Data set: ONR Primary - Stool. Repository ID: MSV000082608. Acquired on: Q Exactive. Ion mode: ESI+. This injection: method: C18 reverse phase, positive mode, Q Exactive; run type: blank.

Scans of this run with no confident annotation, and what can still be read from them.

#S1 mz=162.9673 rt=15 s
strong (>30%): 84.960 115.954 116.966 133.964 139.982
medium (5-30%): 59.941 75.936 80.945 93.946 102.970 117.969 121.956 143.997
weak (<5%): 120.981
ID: Likely inorganic or metal-containing ion. Estimated probability 0.80.

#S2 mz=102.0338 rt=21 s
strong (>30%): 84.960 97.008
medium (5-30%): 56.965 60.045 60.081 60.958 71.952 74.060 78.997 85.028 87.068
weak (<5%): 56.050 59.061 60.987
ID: No confident formula. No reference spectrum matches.

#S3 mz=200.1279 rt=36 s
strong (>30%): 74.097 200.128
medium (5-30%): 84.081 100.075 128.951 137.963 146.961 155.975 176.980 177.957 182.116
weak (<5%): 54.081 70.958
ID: The ion is C10H18NO3+. This scan alone may not settle the call.

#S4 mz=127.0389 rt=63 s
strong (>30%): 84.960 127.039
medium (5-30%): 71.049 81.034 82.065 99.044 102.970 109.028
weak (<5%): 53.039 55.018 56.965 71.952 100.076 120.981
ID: The ion is C6H7O3+.

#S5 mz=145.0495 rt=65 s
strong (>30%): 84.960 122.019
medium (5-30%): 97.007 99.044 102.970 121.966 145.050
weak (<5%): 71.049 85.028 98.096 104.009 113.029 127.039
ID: The ion is C6H9O4+. Much of the strong signal is not assigned to this ion.

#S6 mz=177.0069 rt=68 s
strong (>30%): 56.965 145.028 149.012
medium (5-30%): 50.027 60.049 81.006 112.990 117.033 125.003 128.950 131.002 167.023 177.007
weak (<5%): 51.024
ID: Likely calcium adduct ion: CaC4H9O5+. Estimated probability 0.82.

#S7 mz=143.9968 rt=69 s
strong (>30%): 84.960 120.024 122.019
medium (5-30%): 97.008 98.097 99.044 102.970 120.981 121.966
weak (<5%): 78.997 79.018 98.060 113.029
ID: No confident formula. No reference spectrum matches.

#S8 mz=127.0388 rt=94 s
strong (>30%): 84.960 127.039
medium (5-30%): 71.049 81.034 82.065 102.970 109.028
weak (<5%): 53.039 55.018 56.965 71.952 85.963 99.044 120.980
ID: The ion is C6H7O3+.
